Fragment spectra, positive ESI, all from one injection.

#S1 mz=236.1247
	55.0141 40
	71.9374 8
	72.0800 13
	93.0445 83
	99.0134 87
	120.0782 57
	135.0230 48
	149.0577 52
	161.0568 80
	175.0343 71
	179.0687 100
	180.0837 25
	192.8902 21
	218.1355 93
Fragments with one fitting formula: 72.0800 C4H10N+. No confident formula. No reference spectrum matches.

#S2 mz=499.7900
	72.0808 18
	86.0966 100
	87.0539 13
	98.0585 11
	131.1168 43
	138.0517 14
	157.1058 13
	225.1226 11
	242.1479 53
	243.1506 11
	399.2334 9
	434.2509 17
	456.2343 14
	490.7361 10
Fragments with one fitting formula: 86.0966 C5H12N+, 72.0808 C4H10N+. Commonly read as 86.0966 (leucine or isoleucine immonium), though other structures fit. No confident formula. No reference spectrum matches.

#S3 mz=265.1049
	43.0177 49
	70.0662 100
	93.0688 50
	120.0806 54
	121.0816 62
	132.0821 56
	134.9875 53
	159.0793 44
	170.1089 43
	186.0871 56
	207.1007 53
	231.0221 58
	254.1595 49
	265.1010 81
Fragments with one fitting formula: 120.0806 C8H10N+, 70.0662 C4H8N+, 43.0177 C2H3O+. Commonly read as 120.0806 (phenylalanine immonium), 70.0662 (proline immonium), though other structures fit. No confident formula. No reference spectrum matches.

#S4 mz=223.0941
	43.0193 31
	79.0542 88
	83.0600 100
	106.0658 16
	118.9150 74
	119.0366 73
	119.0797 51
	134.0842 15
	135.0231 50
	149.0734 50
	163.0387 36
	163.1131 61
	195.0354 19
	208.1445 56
Fragments with one fitting formula: 106.0658 C7H8N+, 83.0600 C4H7N2+, 79.0542 C6H7+. No confident formula. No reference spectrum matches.

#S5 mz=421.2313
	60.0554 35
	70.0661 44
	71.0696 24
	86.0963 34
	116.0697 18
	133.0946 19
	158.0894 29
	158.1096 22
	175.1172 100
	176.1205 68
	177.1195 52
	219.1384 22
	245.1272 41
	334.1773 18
Fragments with one fitting formula: 116.0697 C5H10NO2+, 86.0963 C5H12N+, 70.0661 C4H8N+. Commonly read as 86.0963 (leucine or isoleucine immonium), 70.0661 (proline immonium), though other structures fit. No confident formula. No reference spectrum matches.

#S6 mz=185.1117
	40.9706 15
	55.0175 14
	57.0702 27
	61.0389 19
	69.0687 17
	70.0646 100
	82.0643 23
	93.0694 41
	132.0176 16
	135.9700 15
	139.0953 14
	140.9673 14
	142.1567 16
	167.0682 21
Fragments with one fitting formula: 93.0694 C7H9+, 70.0646 C4H8N+, 57.0702 C4H9+. Commonly read as 70.0646 (proline immonium), though other structures fit. Ranked ion formulas (unconfirmed): C9H17N2S+ (40% of fragment height). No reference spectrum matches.

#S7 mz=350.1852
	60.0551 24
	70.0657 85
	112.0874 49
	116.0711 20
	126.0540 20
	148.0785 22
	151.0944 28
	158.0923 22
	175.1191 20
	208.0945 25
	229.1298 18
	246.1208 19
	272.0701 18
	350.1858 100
Fragments with one fitting formula: 116.0711 C5H10NO2+, 70.0657 C4H8N+. Commonly read as 70.0657 (proline immonium), though other structures fit. No confident formula. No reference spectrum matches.

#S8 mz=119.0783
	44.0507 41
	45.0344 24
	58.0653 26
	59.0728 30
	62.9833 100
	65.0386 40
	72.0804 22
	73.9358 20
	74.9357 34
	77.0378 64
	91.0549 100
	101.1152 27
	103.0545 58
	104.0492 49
Fragments with one fitting formula: 58.0653 C3H8N+. No confident formula. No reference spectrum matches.

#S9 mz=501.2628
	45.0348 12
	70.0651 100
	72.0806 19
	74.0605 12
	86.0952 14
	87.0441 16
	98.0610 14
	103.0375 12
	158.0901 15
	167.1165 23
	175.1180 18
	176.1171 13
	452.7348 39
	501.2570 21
Fragments with one fitting formula: 98.0610 C5H8NO+, 87.0441 C4H7O2+, 86.0952 C5H12N+, 74.0605 C3H8NO+, 72.0806 C4H10N+, 70.0651 C4H8N+. Commonly read as 70.0651 (proline immonium), though other structures fit. No confident formula. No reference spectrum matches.

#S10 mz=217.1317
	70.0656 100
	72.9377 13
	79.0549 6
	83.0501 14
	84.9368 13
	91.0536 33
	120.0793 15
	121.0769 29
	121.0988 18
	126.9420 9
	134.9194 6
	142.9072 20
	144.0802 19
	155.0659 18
Fragments with one fitting formula: 144.0802 C10H10N+, 91.0536 C7H7+, 83.0501 C5H7O+, 79.0549 C6H7+, 70.0656 C4H8N+. Commonly read as 91.0536 (benzyl or tropylium), 70.0656 (proline immonium), though other structures fit. No confident formula. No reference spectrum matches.

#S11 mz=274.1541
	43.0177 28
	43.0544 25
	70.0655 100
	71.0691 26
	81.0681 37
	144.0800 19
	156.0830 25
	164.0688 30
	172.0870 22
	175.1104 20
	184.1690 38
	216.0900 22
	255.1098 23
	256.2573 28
Fragments with one fitting formula: 70.0655 C4H8N+, 43.0544 C3H7+, 43.0177 C2H3O+. Commonly read as 70.0655 (proline immonium), though other structures fit. No confident formula. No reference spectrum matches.

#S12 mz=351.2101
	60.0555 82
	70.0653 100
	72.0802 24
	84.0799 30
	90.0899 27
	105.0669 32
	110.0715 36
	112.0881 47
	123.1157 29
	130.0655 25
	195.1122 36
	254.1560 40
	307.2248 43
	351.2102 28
Fragments with one fitting formula: 130.0655 C9H8N+, 84.0799 C5H10N+, 72.0802 C4H10N+, 70.0653 C4H8N+. Commonly read as 130.0655 (indole methylene), 84.0799 (lysine or pipecolate immonium), 70.0653 (proline immonium), though other structures fit. No confident formula. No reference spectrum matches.

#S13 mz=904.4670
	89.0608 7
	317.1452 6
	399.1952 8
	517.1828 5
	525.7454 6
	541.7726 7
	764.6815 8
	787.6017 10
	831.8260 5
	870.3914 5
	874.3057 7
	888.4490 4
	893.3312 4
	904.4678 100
Fragments with one fitting formula: 89.0608 C4H9O2+. Commonly read as 89.0608 (polyethylene glycol unit), though other structures fit. No confident formula. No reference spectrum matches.

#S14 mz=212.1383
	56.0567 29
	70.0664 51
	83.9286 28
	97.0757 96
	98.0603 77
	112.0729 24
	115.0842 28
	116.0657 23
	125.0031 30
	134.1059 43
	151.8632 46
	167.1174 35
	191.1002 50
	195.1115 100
Ion formula probably C10H18N3O2+.

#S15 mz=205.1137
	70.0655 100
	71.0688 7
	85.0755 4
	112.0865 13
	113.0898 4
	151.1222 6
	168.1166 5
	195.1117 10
Fragments with one fitting formula: 70.0655 C4H8N+. Commonly read as 70.0655 (proline immonium), though other structures fit. No confident formula. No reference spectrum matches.

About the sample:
Organism: Homo sapiens
MS platform: 6545 Q-TOF LC/MS
Study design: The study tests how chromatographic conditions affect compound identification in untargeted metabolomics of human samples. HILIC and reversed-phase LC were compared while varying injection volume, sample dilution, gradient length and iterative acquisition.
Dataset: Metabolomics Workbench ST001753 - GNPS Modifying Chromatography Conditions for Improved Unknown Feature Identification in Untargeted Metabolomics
Tags: GNPS
MassIVE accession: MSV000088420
